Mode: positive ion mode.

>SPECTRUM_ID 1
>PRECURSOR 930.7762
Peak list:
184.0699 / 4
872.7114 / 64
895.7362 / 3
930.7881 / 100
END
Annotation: Tentative composition C57H104NO8+. This ion alone may not settle the call. Eluted at 9.1 min.
Peaks:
895.7362 = C57H99O7+ loss of H2O + NH3
872.7114 = C54H96O8+•

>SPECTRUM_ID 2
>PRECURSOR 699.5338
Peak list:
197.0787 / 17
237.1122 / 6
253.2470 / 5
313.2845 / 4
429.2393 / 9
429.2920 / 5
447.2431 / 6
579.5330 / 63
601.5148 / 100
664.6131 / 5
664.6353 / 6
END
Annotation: Likely inorganic or metal-containing ion. Eluted at 9.5 min.

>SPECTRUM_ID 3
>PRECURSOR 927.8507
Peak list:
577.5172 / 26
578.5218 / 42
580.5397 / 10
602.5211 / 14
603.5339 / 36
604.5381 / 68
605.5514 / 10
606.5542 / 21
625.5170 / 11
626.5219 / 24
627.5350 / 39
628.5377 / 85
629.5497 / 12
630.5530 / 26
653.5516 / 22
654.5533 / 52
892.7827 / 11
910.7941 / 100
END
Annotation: Tentative composition C59H111N2O5+. This ion alone may not settle the call. Eluted at 10.5 min.

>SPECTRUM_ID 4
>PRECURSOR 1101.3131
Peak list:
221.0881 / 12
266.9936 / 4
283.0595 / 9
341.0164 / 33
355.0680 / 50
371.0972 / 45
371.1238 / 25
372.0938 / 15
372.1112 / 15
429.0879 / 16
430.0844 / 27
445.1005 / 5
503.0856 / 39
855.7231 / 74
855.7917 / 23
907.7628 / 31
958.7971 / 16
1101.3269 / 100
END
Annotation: Likely siloxane background ion. This scan alone may not settle the call. Eluted at 10.5 min.

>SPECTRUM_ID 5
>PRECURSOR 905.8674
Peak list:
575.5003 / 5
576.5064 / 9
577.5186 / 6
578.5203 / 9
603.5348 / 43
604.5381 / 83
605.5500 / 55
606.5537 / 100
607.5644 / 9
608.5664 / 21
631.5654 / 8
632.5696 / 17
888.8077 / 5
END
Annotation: Tentative composition C57H113N2O5+. This ion alone may not settle the call. Eluted at 10.8 min.

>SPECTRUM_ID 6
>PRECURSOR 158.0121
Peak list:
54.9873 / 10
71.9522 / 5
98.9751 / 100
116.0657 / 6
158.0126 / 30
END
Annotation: Likely inorganic or metal-containing ion. Eluted at 11.6 min.

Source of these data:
Study design: Tibialis anterior muscle from wild type mice and mdx/mTR mice, a model of muscular dystrophy, was profiled by metabolomics and shotgun lipidomics. The two genotype groups (6 mice each) are compared.
Method: positive mode
Run type: pooled QC
Dataset: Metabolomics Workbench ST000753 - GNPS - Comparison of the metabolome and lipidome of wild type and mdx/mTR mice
